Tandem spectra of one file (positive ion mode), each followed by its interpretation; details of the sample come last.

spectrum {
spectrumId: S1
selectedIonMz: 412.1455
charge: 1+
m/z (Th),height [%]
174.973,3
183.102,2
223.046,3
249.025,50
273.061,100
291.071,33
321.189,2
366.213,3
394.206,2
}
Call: Not annotated. tR 461 s.

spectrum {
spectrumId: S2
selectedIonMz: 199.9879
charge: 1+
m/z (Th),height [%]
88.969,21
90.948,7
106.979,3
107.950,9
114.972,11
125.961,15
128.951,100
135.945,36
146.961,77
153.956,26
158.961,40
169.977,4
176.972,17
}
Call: Likely inorganic or metal-containing ion. Confidence 0.80. tR 462 s.

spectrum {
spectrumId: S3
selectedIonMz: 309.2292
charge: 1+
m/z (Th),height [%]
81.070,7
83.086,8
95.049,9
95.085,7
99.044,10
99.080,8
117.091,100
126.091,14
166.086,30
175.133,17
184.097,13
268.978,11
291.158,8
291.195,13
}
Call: C15H33O6+; most likely C15H32O6 as [M+H]+. No structure assigned. A better scan would help confirm this. Confidence 0.91. tR 462 s.
Peak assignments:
175.133 = C9H19O3+
117.091 = C6H13O2+
99.080 = C6H11O+
99.044 = C5H7O2+
95.085 = C7H11+
95.049 = C6H7O+
83.086 = C6H11+
81.070 = C6H9+
Structure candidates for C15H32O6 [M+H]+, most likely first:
OCCCOCCCOCCCOCCCOCCCO 9%
PPG (5), CC(O)COC(C)COC(C)COC(C)COC(C)CO 4%
something else 87%

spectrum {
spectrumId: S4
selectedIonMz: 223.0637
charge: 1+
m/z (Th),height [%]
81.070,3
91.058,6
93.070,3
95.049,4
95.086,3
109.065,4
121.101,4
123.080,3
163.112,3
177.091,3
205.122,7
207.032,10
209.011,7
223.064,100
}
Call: Low-mass fragments fit 95.086 C7H11+, 93.070 C7H9+, 81.070 C6H9+. tR 464 s.

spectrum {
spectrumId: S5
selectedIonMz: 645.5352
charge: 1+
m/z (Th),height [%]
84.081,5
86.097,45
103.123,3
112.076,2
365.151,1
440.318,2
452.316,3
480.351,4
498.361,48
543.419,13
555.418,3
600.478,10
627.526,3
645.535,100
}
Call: Mass differences fit C2H7N to 600.478. Low-mass fragments fit 103.123 C5H15N2+, 86.097 C5H12N+, 84.081 C5H10N+. Commonly read as 86.097 (leucine or isoleucine immonium), though other structures fit. Formula candidates: C36H74N2O5P+ 0.12. tR 465 s.

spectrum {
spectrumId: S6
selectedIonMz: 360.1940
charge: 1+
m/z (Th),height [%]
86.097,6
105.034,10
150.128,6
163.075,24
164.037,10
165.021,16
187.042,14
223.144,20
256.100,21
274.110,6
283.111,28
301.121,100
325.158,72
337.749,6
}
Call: Mass differences fit H2O + NH3 to 325.158, C3H9N to 301.121. Low-mass fragments fit 86.097 C5H12N+. Formula candidates: C16H30N3O4S+ 0.09. tR 465 s.

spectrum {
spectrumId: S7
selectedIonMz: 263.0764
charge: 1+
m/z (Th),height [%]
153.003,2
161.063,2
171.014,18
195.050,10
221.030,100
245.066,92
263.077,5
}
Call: Mass differences fit H2O to 245.066, C3H6 to 221.030. Formula candidates: C10H15O8+ 0.87; C11H11N4O4+ 0.13. The first would be C10H14O8 as [M+H]+. Assuming C10H15O8+: peaks explained: 245.066 C10H13O7+, 221.030 C7H9O8+, 195.050 C6H11O7+, 171.014 C3H7O8+. tR 466 s.

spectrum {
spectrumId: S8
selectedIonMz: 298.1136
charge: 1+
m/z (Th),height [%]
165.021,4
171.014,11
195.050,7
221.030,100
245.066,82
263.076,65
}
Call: Mass differences fit H2O + NH3 to 263.076. tR 466 s.

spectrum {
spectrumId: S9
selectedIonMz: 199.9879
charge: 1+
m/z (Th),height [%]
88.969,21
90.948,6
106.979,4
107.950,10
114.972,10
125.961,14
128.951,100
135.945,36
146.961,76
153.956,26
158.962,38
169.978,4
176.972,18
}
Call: Likely inorganic or metal-containing ion. Confidence 0.80. tR 467 s.

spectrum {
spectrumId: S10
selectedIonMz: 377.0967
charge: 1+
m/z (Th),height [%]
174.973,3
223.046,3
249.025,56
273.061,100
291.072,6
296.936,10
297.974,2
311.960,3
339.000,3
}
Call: Formula candidates: C17H17N2O8+ 0.22. tR 468 s.

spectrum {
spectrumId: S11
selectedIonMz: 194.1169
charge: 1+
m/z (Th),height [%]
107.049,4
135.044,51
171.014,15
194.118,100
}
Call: Ion formula probably C11H16NO2+. Confidence 0.89. tR 469 s.
Peak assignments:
194.118 = C11H16NO2+ (precursor)
135.044 = C8H7O2+
107.049 = C7H7O+

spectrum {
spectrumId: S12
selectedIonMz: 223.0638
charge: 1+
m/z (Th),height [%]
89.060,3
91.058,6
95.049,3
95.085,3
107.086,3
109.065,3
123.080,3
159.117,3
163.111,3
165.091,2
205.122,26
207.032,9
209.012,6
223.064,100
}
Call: Low-mass fragments fit 107.086 C8H11+, 89.060 C4H9O2+. tR 469 s.

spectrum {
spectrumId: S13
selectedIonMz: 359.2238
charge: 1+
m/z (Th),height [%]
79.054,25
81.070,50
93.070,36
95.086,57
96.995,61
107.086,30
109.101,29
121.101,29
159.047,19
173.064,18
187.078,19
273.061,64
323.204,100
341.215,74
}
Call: Likely metal adduct ion. Confidence 0.53. tR 470 s.

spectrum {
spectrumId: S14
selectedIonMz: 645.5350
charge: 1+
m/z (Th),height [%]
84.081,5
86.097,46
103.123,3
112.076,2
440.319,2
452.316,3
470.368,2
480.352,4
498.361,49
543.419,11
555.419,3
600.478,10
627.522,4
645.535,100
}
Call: Mass differences fit C2H7N to 600.478. Low-mass fragments fit 103.123 C5H15N2+, 86.097 C5H12N+, 84.081 C5H10N+. Commonly read as 86.097 (leucine or isoleucine immonium), though other structures fit. Formula candidates: C36H74N2O5P+ 0.18. tR 470 s.

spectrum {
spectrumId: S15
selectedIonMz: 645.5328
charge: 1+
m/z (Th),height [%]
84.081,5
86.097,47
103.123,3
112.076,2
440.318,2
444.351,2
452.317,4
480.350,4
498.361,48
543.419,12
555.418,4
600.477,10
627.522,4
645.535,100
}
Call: Mass differences fit C2H7N to 600.477. Formula candidates: C36H74N2O5P+ 0.74. The first would be C36H73N2O5P as [M+H]+. Assuming C36H74N2O5P+: assigned ions: 627.522 C36H72N2O4P+, 600.477 C34H67NO5P+, 543.419 C31H60O5P+, 112.076 C6H10NO+, 103.123 C5H15N2+, 86.097 C5H12N+, 84.081 C5H10N+. tR 471 s.

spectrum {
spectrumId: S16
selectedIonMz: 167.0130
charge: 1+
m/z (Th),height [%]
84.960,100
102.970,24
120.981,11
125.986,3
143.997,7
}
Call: Likely inorganic or metal-containing ion. Confidence 0.80. tR 473 s.

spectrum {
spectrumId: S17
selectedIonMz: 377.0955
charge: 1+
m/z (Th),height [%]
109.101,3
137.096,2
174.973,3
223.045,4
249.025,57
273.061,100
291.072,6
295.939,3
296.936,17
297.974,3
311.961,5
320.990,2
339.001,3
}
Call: Formula candidates: C15H18N2NaO8+ 0.12. tR 474 s.

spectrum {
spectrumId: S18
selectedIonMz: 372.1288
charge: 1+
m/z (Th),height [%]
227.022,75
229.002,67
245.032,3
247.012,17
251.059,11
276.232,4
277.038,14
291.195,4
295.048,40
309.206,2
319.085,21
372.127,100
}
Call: Not annotated. tR 474 s.

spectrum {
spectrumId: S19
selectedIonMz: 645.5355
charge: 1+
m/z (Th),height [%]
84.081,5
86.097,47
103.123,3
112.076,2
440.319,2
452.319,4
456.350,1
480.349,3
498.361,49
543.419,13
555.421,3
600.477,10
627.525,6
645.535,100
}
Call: Mass differences fit H2O to 627.525, C2H7N to 600.477. Low-mass fragments fit 103.123 C5H15N2+, 86.097 C5H12N+, 84.081 C5H10N+. Commonly read as 86.097 (leucine or isoleucine immonium), though other structures fit. Formula candidates: C36H74N2O5P+ 0.33. tR 476 s.

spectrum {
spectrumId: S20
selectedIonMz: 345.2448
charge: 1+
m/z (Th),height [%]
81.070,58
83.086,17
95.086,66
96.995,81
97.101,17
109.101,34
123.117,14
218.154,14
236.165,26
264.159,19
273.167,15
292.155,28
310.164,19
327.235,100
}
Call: Mass differences fit H2O to 327.235. Low-mass fragments fit 109.101 C8H13+, 97.101 C7H13+, 83.086 C6H11+, 81.070 C6H9+. Formula candidates: C19H37O3S+ 0.19. tR 476 s.

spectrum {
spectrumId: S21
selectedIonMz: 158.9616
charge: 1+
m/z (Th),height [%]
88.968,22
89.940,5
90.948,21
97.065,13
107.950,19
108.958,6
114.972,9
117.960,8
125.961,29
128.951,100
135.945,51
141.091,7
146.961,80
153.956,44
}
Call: Likely inorganic or metal-containing ion. Confidence 0.80. tR 477 s.

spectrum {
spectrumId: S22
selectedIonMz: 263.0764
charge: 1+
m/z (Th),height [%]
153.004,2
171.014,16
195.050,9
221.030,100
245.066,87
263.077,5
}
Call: Mass differences fit H2O to 245.066, C3H6 to 221.030. Formula candidates: C10H15O8+ 0.84; C11H11N4O4+ 0.15. The first would be C10H14O8 as [M+H]+. Assuming C10H15O8+: peaks explained: 245.066 C10H13O7+, 221.030 C7H9O8+, 195.050 C6H11O7+, 171.014 C3H7O8+. tR 477 s.

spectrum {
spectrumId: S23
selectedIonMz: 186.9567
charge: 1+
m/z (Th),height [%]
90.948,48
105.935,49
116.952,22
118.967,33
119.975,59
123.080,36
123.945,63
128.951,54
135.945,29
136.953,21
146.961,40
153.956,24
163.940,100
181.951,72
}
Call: Likely inorganic or metal-containing ion. Confidence 0.80. tR 478 s.

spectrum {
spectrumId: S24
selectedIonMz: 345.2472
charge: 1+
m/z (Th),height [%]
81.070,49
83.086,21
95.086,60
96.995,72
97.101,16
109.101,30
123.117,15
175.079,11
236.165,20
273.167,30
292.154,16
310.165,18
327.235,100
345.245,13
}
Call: Mass differences fit H2O to 327.235. Low-mass fragments fit 109.101 C8H13+, 97.101 C7H13+, 95.086 C7H11+, 83.086 C6H11+, 81.070 C6H9+. Formula candidates: C19H37O3S+ 0.13. tR 479 s.

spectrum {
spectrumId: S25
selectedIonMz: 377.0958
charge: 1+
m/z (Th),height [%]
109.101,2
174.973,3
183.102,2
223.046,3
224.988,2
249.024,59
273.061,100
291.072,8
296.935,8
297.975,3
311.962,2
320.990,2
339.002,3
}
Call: Formula candidates: C15H18N2NaO8+ 0.13. tR 480 s.

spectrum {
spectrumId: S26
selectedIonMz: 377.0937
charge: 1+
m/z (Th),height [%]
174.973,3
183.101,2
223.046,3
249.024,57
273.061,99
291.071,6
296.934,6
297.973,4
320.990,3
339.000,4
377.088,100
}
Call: Formula candidates: C12H17N4O10+ 0.16. tR 480 s.

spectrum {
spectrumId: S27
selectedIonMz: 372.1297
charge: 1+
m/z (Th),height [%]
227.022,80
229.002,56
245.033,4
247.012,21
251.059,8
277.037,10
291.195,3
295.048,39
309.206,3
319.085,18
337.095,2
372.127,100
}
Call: Formula candidates: C13H26NO9S+ 0.09. tR 480 s.

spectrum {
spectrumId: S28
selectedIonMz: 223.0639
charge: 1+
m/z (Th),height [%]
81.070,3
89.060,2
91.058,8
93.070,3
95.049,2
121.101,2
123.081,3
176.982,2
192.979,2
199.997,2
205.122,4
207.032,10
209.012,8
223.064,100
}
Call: Low-mass fragments fit 93.070 C7H9+, 89.060 C4H9O2+, 81.070 C6H9+. Commonly read as 89.060 (polyethylene glycol unit), though other structures fit. tR 481 s.

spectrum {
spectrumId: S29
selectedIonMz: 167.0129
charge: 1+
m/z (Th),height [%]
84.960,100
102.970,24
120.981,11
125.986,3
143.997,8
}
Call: Likely inorganic or metal-containing ion. Confidence 0.80. tR 482 s.

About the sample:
Sample: a blank or control run
